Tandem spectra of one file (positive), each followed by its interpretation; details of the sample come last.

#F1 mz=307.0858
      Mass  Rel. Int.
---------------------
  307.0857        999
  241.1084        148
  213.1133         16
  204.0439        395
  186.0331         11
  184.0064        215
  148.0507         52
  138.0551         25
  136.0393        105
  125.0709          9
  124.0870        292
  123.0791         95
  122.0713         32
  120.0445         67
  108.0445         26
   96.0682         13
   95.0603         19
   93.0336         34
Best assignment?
[M+H]+ of C13H14N4O3S, probably Cc1cc(C)nc(NS(=O)(=O)c2ccc(NC=O)cc2)n1. (p = 0.73). It comes off at 120 s.
Annotated peaks: 307.0857 C13H15N4O3S+ precursor; 241.1084 C13H13N4O+; 213.1133 C12H13N4+; 204.0439 C6H10N3O3S+; 184.0064 C7H6NO3S+ (piece *S(=O)(=O)c1ccc(NC=O)cc1); 148.0507 C7H6N3O+; 138.0551 C7H8NO2+; 136.0393 C7H6NO2+; 124.0870 C6H10N3+ (piece *Nc1nc(C)cc(C)n1); 123.0791 C6H9N3+•; 122.0713 C6H8N3+ (piece *Nc1nc(C)cc(C)n1); 120.0445 C7H6NO+ (piece *c1ccc(NC=O)cc1); 108.0445 C6H6NO+; 95.0603 C5H7N2+; 93.0336 C6H5O+
Structure candidates for C13H14N4O3S [M+H]+, most likely first: Cc1cc(C)nc(NS(=O)(=O)c2ccc(NC=O)cc2)n1 (0.73); not listed (0.27)

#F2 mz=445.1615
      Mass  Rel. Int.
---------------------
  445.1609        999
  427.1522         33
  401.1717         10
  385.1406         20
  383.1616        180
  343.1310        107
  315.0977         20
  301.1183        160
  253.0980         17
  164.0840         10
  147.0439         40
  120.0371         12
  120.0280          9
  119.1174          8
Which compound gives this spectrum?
Likely metal adduct ion. (p = 0.72). It comes off at 118 s.

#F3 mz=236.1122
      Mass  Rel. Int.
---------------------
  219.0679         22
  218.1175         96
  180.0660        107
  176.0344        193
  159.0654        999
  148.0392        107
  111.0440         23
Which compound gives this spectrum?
Tentatively triacetin, CC(=O)OCC(COC(C)=O)OC(C)=O (C9H14O6, [M+NH4]+). A better scan would help confirm this. (p = 0.63). It comes off at 112 s.
Annotated peaks: 159.0654 C7H11O4+
Structure candidates for C9H14O6 [M+NH4]+, most likely first: triacetin, CC(=O)OCC(COC(C)=O)OC(C)=O (0.63); 1,1-diacetyloxypropan-2-yl acetate, CC(=O)OC(C)C(OC(C)=O)OC(C)=O (0.03); not listed (0.34)

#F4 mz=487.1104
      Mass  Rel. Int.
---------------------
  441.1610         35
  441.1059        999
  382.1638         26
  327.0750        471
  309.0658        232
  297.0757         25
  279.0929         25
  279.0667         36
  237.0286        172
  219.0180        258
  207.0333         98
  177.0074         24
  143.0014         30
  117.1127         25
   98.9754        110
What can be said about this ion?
Likely metal adduct ion. (p = 0.55). It comes off at 112 s.

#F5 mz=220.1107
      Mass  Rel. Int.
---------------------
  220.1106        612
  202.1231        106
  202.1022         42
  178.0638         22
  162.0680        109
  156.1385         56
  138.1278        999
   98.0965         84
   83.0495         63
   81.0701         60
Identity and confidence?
Small ions: 156.1385 C9H18NO+, 138.1278 C9H16N+, 98.0965 C6H12N+, 83.0495 C5H7O+, 81.0701 C6H9+. Formula: undetermined. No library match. It comes off at 109 s.

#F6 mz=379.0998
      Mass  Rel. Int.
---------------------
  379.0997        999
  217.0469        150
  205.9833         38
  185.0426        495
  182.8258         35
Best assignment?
Likely formula C16H20O9 ([M+Na]+, ion C16H20NaO9+). (p = 0.81). It comes off at 115 s.
Annotated peaks: 379.0997 C16H20NaO9+ precursor; 217.0469 C10H10NaO4+; 185.0426 C6H10NaO5+
Structure candidates for C16H20O9 [M+Na]+, most likely first: COc1cc(C=CC(=O)O)ccc1OC1OC(CO)C(O)C(O)C1O (0.35); Feruloyl Hexoside, COc1cc(C=CC(=O)OC2OC(CO)C(O)C(O)C2O)ccc1O (0.11); COc1ccc(C=CC(=O)O)cc1OC1OC(CO)C(O)C(O)C1O (0.07); COc1ccc(C=CC(=O)O)c(OC2OC(CO)C(O)C(O)C2O)c1 (0.03); not listed (0.44)

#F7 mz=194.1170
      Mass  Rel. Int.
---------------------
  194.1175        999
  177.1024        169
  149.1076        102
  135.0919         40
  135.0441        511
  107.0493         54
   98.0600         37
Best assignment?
Composition C11H16NO2+; not identified further. A better scan would help confirm this. (p = 0.96). It comes off at 107 s.
Annotated peaks: 194.1175 C11H16NO2+ precursor; 135.0441 C8H7O2+; 107.0493 C7H7O+; 98.0600 C5H8NO+

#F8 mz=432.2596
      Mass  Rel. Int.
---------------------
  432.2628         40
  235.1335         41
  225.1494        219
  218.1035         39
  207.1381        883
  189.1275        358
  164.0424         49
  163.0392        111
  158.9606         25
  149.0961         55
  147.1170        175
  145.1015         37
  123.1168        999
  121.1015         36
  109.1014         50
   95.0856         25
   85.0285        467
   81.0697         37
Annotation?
Likely formula C21H34O8 ([M+NH4]+, ion C21H38NO8+). (p = 0.73). It comes off at 113 s.
Annotated peaks: 432.2628 C21H38NO8+ precursor; 235.1335 C14H19O3+; 225.1494 C13H21O3+; 207.1381 C13H19O2+; 189.1275 C13H17O+; 163.0392 C9H7O3+; 149.0961 C10H13O+; 147.1170 C11H15+; 123.1168 C9H15+; 109.1014 C8H13+; 85.0285 C4H5O2+

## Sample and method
Source: Cucumis melo
Mass spectrometer: Q Exactive
Study design: Melon plants were inoculated with Pseudomonas strains (1606, 3610, or both) or Bacbacillus FZB42 and compared with uninoculated controls. Metabolites were profiled in roots, stems, leaves and soil to see how bacterization alters the metabolome.
Treatment: uninoculated control
Material: leaf 3
Project: bacterized plants
